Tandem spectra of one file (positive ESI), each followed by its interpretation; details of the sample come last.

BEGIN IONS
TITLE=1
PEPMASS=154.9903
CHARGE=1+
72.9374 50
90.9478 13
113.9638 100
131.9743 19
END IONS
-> Likely inorganic or metal-containing ion. tR 6.3 min.

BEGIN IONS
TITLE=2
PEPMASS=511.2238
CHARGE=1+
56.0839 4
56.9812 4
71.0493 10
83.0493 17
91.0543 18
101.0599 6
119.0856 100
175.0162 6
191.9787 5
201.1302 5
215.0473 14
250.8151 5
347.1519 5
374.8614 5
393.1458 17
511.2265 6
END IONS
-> Tentative composition C29H36O6P+. tR 5.1 min.
Peak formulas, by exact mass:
71.0493 = C4H7O+
83.0493 = C5H7O+
91.0543 = C7H7+
101.0599 = C5H9O2+
119.0856 = C9H11+
175.0162 = C6H8O4P+
215.0473 = C9H12O4P+
393.1458 = C20H26O6P+ loss of C9H10
511.2265 = C29H36O6P+ (precursor)
Structure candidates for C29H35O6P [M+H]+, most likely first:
CC(C)(c1ccccc1)c1ccc(OP2(=O)OCC(CO)(CO)CO2)c(C(C)(C)c2ccccc2)c1 (in silico) (10%)
none of these (90%)

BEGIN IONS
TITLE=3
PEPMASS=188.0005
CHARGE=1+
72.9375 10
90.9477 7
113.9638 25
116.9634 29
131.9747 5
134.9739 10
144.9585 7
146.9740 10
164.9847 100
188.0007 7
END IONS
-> Likely inorganic or metal-containing ion. tR 6.3 min.

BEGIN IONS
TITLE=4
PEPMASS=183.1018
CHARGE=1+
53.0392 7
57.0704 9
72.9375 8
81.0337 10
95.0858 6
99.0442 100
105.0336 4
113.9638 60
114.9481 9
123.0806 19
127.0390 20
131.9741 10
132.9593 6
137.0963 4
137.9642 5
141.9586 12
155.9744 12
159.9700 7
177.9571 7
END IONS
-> Tentative composition C10H15O3+. tR 5.5 min.
Peak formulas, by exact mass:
53.0392 = C4H5+ loss of C6H10O3
57.0704 = C4H9+ loss of C6H6O3
81.0337 = C5H5O+ loss of C5H10O2
95.0858 = C7H11+ loss of C3H4O3
99.0442 = C5H7O2+ loss of C5H8O
105.0336 = C7H5O+ loss of C3H10O2
123.0806 = C8H11O+ loss of C2H4O2
127.0390 = C6H7O3+ loss of C4H8
137.0963 = C9H13O+ loss of CH2O2

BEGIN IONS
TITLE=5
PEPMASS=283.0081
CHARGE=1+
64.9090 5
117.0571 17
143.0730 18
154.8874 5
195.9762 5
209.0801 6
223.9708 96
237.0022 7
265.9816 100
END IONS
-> [M+H]+ of C11H11BrN2O2; a weak lead is 5-Bromo-tryptophan, NC(Cc1c[nH]c2ccc(Br)cc12)C(=O)O or something close to it. Class: Indoles and derivatives. tR 2.4 min.
Peak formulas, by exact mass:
117.0571 = C8H7N+•
143.0730 = C10H9N+•
195.9762 = C8H7BrN+ loss of C3H5NO2
223.9708 = C9H7BrNO+ loss of C2H5NO
237.0022 = C10H10BrN2+ loss of CH2O2
265.9816 = C11H9BrNO2+ loss of NH3
Structure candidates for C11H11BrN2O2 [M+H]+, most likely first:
5-Bromo-tryptophan, NC(Cc1c[nH]c2ccc(Br)cc12)C(=O)O (22%)
2-amino-3-(6-bromo-1H-indol-3-yl)propanoic acid, NC(Cc1c[nH]c2cc(Br)ccc12)C(=O)O (18%)
none of these (60%)

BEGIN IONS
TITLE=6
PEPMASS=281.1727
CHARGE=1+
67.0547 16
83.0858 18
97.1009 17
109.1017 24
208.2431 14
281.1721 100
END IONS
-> Tentative composition C14H26NaO4+. tR 5.4 min.
Peak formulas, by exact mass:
67.0547 = C5H7+
83.0858 = C6H11+ loss of C8H15NaO4
97.1009 = C7H13+ loss of C7H13NaO4
109.1017 = C8H13+ loss of C6H13NaO4
281.1721 = C14H26NaO4+ (precursor)
Structure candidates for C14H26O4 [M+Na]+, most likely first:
Tetradecanedioic acid, O=C(O)CCCCCCCCCCCCC(=O)O (44%)
none of these (56%)

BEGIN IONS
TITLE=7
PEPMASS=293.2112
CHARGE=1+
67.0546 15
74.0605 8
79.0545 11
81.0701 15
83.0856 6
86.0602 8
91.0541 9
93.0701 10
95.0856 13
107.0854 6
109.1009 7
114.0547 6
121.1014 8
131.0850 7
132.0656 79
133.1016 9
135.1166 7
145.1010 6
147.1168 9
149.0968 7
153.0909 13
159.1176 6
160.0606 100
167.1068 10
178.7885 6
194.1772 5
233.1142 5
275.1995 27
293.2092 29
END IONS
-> Tentative composition C18H29O3+. This spectrum alone may not be enough to confirm it. Some main peaks are unassigned, so the spectrum may be mixed. tR 3.6 min.

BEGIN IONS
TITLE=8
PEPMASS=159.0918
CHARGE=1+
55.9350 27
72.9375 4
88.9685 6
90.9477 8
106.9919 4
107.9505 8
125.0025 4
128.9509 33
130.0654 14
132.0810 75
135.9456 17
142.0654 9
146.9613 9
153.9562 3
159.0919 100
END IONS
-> Composition C10H11N2+; not identified further. tR 0.7 min.

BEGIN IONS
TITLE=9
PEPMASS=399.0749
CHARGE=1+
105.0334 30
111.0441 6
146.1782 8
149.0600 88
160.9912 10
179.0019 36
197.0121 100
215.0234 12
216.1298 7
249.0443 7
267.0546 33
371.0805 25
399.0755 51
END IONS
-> Losses from the precursor: CO to 371.0805. Small ions: 111.0441 C6H7O2+. Formula: undetermined. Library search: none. tR 4.8 min.

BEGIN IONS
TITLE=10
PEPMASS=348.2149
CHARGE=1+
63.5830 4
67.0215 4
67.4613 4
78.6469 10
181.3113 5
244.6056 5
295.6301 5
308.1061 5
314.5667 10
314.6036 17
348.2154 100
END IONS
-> Composition C18H31NNaO4+; not identified further. Another ion of the same compound would help confirm this. tR 5.4 min.

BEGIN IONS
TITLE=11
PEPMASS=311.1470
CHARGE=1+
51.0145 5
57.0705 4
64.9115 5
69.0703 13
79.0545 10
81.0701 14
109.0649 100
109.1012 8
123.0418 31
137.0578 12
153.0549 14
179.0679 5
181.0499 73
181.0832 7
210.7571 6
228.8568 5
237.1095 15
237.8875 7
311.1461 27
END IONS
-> Tentative composition C14H24NaO6+. This spectrum alone may not be enough to confirm it. tR 6.2 min.
Peak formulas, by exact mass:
57.0705 = C4H9+
69.0703 = C5H9+
79.0545 = C6H7+
81.0701 = C6H9+
109.0649 = C7H9O+
109.1012 = C8H13+
123.0418 = C5H8NaO2+ loss of C9H16O4
137.0578 = C6H10NaO2+ loss of C8H14O4
153.0549 = C8H9O3+ loss of C6H15NaO3
179.0679 = C8H12NaO3+ loss of C6H12O3
181.0832 = C8H14NaO3+ loss of C6H10O3
237.1095 = C11H18NaO4+ loss of C3H6O2
311.1461 = C14H24NaO6+ (precursor)

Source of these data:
Sample origin: Homo sapiens
Mass spectrometer: Q Exactive
Sample metadata: clinical group: osteoarthritis; material: plasma
Data set: 05122022 Osteoarthritis plasma
Accession: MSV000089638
